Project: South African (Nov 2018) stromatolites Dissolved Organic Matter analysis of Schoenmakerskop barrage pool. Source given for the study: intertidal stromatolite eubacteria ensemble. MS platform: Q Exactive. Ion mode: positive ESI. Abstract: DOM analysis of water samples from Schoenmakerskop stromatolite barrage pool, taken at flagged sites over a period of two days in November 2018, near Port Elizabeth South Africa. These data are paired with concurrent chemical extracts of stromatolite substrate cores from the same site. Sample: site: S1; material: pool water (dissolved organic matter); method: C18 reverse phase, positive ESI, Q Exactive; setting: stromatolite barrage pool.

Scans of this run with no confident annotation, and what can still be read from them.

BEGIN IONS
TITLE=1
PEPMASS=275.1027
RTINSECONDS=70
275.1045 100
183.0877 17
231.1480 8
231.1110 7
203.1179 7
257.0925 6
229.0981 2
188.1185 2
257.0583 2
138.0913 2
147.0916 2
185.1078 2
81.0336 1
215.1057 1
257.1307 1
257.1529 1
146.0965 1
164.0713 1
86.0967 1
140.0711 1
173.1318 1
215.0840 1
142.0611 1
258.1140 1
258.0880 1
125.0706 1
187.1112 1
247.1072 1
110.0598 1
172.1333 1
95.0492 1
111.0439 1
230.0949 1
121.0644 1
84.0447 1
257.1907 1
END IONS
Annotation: Losses from the precursor: H2O to 257.0925, CH2O2 to 229.0981. Fragments with one fitting formula: 147.0916 C9H11N2+, 146.0965 C10H12N+, 142.0611 C5H8N3O2+, 138.0913 C8H12NO+, 81.0336 C5H5O+.

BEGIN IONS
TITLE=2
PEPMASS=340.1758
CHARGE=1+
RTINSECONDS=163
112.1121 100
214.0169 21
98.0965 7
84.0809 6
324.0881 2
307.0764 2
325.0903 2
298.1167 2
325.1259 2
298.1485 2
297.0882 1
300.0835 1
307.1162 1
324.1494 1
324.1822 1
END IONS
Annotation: Best ion formula, uncertain: C17H26NO6+.
Fragment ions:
84.0809 = C5H10N+
98.0965 = C6H12N+
112.1121 = C7H14N+

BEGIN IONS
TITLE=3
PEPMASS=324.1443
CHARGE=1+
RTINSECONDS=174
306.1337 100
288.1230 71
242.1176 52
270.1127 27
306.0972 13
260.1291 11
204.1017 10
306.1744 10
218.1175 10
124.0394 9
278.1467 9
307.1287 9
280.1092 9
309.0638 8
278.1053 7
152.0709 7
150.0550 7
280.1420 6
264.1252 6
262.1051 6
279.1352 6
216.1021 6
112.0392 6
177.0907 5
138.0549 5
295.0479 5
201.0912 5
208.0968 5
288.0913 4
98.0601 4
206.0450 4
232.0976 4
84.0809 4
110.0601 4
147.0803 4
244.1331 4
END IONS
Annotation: Ranked ion formulas (unconfirmed): C16H22NO6+, score 0.95. The first would be C16H21NO6 as [M+H]+. Under C16H22NO6+: fragment formulas: 306.1337 C16H20NO5+, 288.1230 C16H18NO4+, 270.1127 C16H16NO3+, 242.1176 C15H16NO2+, 232.0976 C13H14NO3+, 218.1175 C13H16NO2+, 216.1021 C13H14NO2+, 208.0968 C11H14NO3+, 206.0450 C10H8NO4+, 204.1017 C12H14NO2+, 201.0912 C13H13O2+, 177.0907 C11H13O2+, 152.0709 C8H10NO2+, 150.0550 C8H8NO2+, 138.0549 C7H8NO2+, 124.0394 C6H6NO2+, 112.0392 C5H6NO2+, 98.0601 C5H8NO+. Losses from the precursor: H2O to 306.1337, 2 H2O to 288.1230, 3 H2O to 270.1127, CH2O2 + H2O to 260.1291.

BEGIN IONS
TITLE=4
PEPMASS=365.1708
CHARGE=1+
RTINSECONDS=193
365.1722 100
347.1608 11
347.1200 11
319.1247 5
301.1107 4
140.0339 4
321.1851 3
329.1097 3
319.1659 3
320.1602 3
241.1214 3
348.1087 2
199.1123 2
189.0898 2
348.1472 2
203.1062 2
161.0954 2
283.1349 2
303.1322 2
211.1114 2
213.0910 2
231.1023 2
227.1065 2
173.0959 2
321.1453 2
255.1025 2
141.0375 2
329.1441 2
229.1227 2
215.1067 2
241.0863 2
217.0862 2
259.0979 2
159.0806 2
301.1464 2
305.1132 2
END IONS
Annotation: Best ion formula, uncertain: C18H25N2O6+.
Fragment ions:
140.0339 = C6H6NO3+
159.0806 = C11H11O+
161.0954 = C11H13O+
173.0959 = C12H13O+
199.1123 = C14H15O+
203.1062 = C13H15O2+
211.1114 = C15H15O+
213.0910 = C14H13O2+
215.1067 = C14H15O2+
217.0862 = C13H13O3+
227.1065 = C15H15O2+
229.1227 = C15H17O2+
231.1023 = C14H15O3+
241.0863 = C15H13O3+
241.1214 = C16H17O2+
305.1132 = C15H17N2O5+
319.1659 = C17H23N2O4+
321.1453 = C16H21N2O5+
347.1608 = C18H23N2O5+
365.1722 = C18H25N2O6+ (precursor)

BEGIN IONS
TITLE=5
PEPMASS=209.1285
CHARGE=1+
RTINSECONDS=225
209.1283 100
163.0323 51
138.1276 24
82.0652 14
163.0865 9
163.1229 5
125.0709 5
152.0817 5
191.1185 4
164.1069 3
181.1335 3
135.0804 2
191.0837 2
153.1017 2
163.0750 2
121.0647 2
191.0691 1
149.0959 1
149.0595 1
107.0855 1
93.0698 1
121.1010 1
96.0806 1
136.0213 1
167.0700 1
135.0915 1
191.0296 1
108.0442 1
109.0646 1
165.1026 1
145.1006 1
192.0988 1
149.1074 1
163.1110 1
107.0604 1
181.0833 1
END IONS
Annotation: Best ion formula, uncertain: C11H17N2O2+.

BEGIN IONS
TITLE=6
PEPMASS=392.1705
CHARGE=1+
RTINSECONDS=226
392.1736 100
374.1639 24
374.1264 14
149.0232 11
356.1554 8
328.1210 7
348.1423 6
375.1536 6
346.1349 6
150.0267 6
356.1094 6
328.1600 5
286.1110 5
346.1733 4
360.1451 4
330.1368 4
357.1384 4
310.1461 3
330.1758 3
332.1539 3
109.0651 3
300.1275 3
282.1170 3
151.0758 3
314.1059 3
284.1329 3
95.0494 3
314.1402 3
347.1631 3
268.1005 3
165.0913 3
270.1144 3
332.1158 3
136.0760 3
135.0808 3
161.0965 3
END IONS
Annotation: Losses from the precursor: CH4O to 360.1451. Fragments with one fitting formula: 165.0913 C10H13O2+, 136.0760 C8H10NO+, 135.0808 C9H11O+, 109.0651 C7H9O+, 95.0494 C6H7O+.

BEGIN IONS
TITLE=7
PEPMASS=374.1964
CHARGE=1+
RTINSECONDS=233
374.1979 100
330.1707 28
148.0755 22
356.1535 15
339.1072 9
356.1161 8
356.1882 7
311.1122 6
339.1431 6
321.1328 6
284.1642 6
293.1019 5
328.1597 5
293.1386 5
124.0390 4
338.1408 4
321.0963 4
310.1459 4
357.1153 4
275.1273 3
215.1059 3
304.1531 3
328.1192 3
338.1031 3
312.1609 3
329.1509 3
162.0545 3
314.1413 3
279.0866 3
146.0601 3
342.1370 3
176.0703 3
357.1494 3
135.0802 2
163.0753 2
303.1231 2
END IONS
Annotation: Best ion formula, uncertain: C21H28NO5+.

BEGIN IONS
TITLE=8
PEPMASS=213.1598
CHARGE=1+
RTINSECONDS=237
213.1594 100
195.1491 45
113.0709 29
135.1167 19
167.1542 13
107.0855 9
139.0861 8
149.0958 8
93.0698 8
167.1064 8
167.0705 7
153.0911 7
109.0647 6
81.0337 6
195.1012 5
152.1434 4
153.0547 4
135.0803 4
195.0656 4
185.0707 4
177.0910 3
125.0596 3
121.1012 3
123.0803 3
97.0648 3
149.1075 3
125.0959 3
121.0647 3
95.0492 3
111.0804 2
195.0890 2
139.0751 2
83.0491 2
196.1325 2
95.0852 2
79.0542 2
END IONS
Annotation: Likely formula C11H20N2O2 ([M+H]+, ion C11H21N2O2+).
Structure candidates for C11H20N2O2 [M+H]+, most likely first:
12% 4-methyl-5-(6-oxoheptyl)imidazolidin-2-one, CC(=O)CCCCCC1NC(=O)NC1C
88% other
Fragment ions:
81.0337 = C5H5O+
83.0491 = C5H7O+
93.0698 = C7H9+
95.0492 = C6H7O+
97.0648 = C6H9O+
107.0855 = C8H11+
109.0647 = C7H9O+
111.0804 = C7H11O+
113.0709 = C5H9N2O+
121.0647 = C8H9O+
121.1012 = C9H13+
123.0803 = C8H11O+
125.0596 = C7H9O2+
125.0959 = C8H13O+
135.0803 = C9H11O+
135.1167 = C10H15+
139.0751 = C8H11O2+
139.0861 = C7H11N2O+
149.0958 = C10H13O+
149.1075 = C9H13N2+
152.1434 = C10H18N+
153.0911 = C9H13O2+
167.1064 = C10H15O2+
167.1542 = C10H19N2+
195.1491 = C11H19N2O+
196.1325 = C11H18NO2+
213.1594 = C11H21N2O2+ (precursor)

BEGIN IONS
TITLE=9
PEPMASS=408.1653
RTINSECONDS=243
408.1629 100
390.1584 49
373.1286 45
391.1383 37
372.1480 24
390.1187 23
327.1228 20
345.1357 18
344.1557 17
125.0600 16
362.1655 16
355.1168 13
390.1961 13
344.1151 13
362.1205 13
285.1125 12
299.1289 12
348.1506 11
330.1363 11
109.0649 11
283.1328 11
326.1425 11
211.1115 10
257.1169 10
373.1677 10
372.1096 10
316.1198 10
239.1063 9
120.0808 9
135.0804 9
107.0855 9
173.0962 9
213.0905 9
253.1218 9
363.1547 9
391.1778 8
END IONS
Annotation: Likely formula C20H22O8 ([M+NH4]+, ion C20H26NO8+).
Fragment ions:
107.0855 = C8H11+
109.0649 = C7H9O+
125.0600 = C7H9O2+
135.0804 = C9H11O+
173.0962 = C12H13O+
211.1115 = C15H15O+
213.0905 = C14H13O2+
239.1063 = C16H15O2+
253.1218 = C17H17O2+
257.1169 = C16H17O3+
283.1328 = C18H19O3+
285.1125 = C17H17O4+
327.1228 = C19H19O5+
355.1168 = C20H19O6+
373.1286 = C20H21O7+
391.1383 = C20H23O8+
408.1629 = C20H26NO8+ (precursor)

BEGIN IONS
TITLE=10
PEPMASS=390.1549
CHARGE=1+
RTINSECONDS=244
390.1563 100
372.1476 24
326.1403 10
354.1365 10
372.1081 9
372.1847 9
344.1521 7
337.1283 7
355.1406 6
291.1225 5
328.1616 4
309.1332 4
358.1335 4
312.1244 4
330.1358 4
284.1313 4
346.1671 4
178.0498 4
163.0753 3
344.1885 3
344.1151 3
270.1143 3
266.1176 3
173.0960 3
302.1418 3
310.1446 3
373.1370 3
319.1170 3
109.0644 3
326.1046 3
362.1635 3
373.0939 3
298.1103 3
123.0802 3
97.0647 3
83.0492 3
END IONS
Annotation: Best ion formula, uncertain: C20H24NO7+.

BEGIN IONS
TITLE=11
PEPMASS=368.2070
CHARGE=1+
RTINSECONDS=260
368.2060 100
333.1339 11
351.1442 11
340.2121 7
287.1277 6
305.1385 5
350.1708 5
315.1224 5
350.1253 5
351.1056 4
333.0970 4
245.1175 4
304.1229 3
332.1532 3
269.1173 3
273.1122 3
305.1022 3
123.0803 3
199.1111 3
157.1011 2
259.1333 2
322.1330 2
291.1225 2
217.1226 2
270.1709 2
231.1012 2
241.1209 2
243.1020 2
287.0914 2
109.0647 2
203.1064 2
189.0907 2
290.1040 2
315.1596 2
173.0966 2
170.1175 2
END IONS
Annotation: Losses from the precursor: CO to 340.2121. Fragments with one fitting formula: 170.1175 C9H16NO2+, 157.1011 C12H13+, 123.0803 C8H11O+, 109.0647 C7H9O+.

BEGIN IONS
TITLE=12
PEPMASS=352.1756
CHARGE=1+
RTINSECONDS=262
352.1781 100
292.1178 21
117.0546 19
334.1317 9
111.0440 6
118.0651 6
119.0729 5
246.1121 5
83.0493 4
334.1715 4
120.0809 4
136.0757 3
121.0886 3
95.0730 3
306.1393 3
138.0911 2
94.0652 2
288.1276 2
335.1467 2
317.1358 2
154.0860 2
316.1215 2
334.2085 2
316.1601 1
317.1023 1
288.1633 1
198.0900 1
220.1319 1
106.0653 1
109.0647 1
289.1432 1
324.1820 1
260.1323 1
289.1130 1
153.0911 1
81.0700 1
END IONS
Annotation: Fragments with one fitting formula: 154.0860 C8H12NO2+, 153.0911 C9H13O2+, 138.0911 C8H12NO+, 136.0757 C8H10NO+, 120.0809 C8H10N+, 118.0651 C8H8N+, 117.0546 C5H9O3+, 111.0440 C6H7O2+, 109.0647 C7H9O+, 106.0653 C7H8N+, 94.0652 C6H8N+, 83.0493 C5H7O+, 81.0700 C6H9+.

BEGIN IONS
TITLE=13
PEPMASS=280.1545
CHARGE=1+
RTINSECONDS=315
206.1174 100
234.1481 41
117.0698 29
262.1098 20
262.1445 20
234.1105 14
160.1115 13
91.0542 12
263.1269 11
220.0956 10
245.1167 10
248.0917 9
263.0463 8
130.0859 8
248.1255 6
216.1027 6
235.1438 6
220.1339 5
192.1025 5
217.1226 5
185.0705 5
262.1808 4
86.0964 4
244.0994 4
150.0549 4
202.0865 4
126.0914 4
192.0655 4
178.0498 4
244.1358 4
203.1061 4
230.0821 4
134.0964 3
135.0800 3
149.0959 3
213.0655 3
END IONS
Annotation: Best ion formula, uncertain: C15H22NO4+. This ion alone may not settle the call.
Fragment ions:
91.0542 = C7H7+
117.0698 = C9H9+
150.0549 = C8H8NO2+
160.1115 = C11H14N+
192.0655 = C10H10NO3+
192.1025 = C11H14NO2+
202.0865 = C12H12NO2+
206.1174 = C12H16NO2+
216.1027 = C13H14NO2+
217.1226 = C14H17O2+
220.1339 = C13H18NO2+
234.1481 = C14H20NO2+
245.1167 = C15H17O3+
262.1445 = C15H20NO3+
263.1269 = C15H19O4+

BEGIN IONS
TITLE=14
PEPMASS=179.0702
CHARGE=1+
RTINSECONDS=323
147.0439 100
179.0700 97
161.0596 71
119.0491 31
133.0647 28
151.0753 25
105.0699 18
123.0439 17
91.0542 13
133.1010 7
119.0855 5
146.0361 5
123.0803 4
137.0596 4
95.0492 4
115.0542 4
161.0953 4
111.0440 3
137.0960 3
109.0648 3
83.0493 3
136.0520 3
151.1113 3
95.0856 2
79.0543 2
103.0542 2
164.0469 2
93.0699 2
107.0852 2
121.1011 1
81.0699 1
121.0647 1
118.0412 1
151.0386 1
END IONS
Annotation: Likely Coniferyl aldehyde, COc1cc(C=CC=O)ccc1O or a close isomer (C10H10O3, [M+H]+). Likely class: Phenols.
Structure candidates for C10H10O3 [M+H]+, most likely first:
48% Coniferyl aldehyde, COc1cc(C=CC=O)ccc1O
7% 3-(3-hydroxy-4-methoxyphenyl)prop-2-enal, COc1ccc(C=CC=O)cc1O
4% 3-(2-hydroxy-3-methoxyphenyl)prop-2-enal, COc1cccc(C=CC=O)c1O
41% other
Fragment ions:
91.0542 = C7H7+
105.0699 = C8H9+
119.0491 = C8H7O+
123.0439 = C7H7O2+
133.0647 = C9H9O+
147.0439 = C9H7O2+
151.0753 = C9H11O2+
161.0596 = C10H9O2+
179.0700 = C10H11O3+ (precursor)

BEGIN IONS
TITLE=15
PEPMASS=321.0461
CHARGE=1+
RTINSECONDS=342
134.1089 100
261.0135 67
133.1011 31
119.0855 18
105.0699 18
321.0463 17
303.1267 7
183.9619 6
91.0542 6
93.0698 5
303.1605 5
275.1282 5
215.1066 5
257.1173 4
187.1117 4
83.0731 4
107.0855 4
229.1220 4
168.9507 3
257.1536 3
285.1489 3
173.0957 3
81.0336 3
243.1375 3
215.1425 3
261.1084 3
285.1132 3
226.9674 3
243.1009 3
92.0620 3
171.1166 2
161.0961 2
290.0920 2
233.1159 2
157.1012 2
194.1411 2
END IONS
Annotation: Ranked ion formulas (unconfirmed): C15H14ClN2O2S+, score 0.88. The first would be C15H13ClN2O2S as [M+H]+. Under C15H14ClN2O2S+: main product ions: 261.0135 C14H10ClOS+, 183.9619 C7H3ClNOS+, 119.0855 C9H11+, 105.0699 C8H9+, 93.0698 C7H9+, 91.0542 C7H7+.

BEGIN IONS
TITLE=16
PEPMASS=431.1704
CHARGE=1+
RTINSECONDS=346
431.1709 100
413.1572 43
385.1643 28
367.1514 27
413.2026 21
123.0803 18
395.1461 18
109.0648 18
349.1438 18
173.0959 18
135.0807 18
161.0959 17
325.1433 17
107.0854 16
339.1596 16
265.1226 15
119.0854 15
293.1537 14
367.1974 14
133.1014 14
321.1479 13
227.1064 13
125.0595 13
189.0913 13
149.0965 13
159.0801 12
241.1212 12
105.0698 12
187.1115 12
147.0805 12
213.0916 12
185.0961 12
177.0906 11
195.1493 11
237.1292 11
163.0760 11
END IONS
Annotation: Composition C23H27O8+; not identified further.
Fragment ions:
105.0698 = C8H9+
107.0854 = C8H11+
109.0648 = C7H9O+
119.0854 = C9H11+
123.0803 = C8H11O+
125.0595 = C7H9O2+
133.1014 = C10H13+
135.0807 = C9H11O+
147.0805 = C10H11O+
149.0965 = C10H13O+
159.0801 = C11H11O+
161.0959 = C11H13O+
163.0760 = C10H11O2+
173.0959 = C12H13O+
177.0906 = C11H13O2+
185.0961 = C13H13O+
187.1115 = C13H15O+
189.0913 = C12H13O2+
213.0916 = C14H13O2+
227.1064 = C15H15O2+
241.1212 = C16H17O2+
265.1226 = C18H17O2+
293.1537 = C20H21O2+
321.1479 = C21H21O3+
325.1433 = C20H21O4+
339.1596 = C21H23O4+
349.1438 = C22H21O4+
385.1643 = C22H25O6+
431.1709 = C23H27O8+ (precursor)
